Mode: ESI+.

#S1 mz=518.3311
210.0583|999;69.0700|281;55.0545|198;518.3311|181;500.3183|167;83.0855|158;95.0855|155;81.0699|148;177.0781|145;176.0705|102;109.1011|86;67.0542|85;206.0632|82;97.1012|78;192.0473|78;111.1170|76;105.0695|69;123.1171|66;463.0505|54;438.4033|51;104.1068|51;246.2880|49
Fragments with one fitting formula: 123.1171 C9H15+, 111.1170 C8H15+, 109.1011 C8H13+, 105.0695 C8H9+, 104.1068 C5H14NO+, 97.1012 C7H13+, 95.0855 C7H11+, 83.0855 C6H11+, 81.0699 C6H9+, 69.0700 C5H9+, 67.0542 C5H7+, 55.0545 C4H7+. Tentative formulas, best first: C30H48NO4S+, score 0.39. RT = 526 s

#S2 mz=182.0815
136.0758|999 C8H10NO+ tyrosine immonium;123.0442|467 C7H7O2+ (loss of C2H5NO);119.0490|389 C8H7O+ (loss of CH5NO2);165.0546|357 C9H9O3+ (loss of NH3);91.0542|246 C7H7+ benzyl/tropylium;112.9667|192;147.0442|190 C9H7O2+ (loss of H2O + NH3);96.9717|162;113.9638|150;95.0491|124 C6H7O+ (loss of C3H5NO2);55.9456|91;139.9881|85;117.9455|74;140.9615|72;182.0814|71 precursor;158.9725|63;97.0764|61;111.0916|53;99.9352|48;140.9954|48;116.9718|43;165.1132|40
Likely Tyrosine, NC(Cc1ccc(O)cc1)C(=O)O (C9H11NO3, [M+H]+). RT = 527 s.
Ranked candidates for C9H11NO3 [M+H]+: Tyrosine, NC(Cc1ccc(O)cc1)C(=O)O: 0.87; other: 0.13

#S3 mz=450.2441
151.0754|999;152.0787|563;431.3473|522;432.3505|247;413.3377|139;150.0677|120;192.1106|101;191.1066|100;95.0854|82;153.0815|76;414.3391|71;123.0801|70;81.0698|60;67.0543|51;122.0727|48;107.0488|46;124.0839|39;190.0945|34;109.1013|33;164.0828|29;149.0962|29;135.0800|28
Ion formula C23H41KNO3S+; adduct and structure open. This ion alone may not settle the call. Much of the strong signal is not assigned to this ion. RT = 510 s

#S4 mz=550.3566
236.0738|999 C12H14NO2S+;532.3455|541 C31H50NO4S+ (loss of H2O);220.0791|146 C12H14NOS+;210.0574|128 C10H12NO2S+;221.0500|120 C11H11NO2S+•;222.0591|112 C11H12NO2S+;193.0560|84;69.0699|72 C5H9+;71.0855|68 C5H11+;208.0787|68 C11H14NOS+;194.0631|60 C10H12NOS+;97.1012|58 C7H13+;236.0501|57;95.0855|56 C7H11+;500.3171|55 C30H46NO3S+ (loss of CH6O2);206.0627|54 C11H12NOS+;177.0372|52 C10H9OS+;55.0545|51 C4H7+;180.0842|48 C10H14NS+;89.0598|47;59.0494|47 C3H7O+;81.0700|41 C6H9+
Ion formula probably C31H52NO5S+. RT = 527 s

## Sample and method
Organism: Mus musculus
Acquired on: Q Exactive
Data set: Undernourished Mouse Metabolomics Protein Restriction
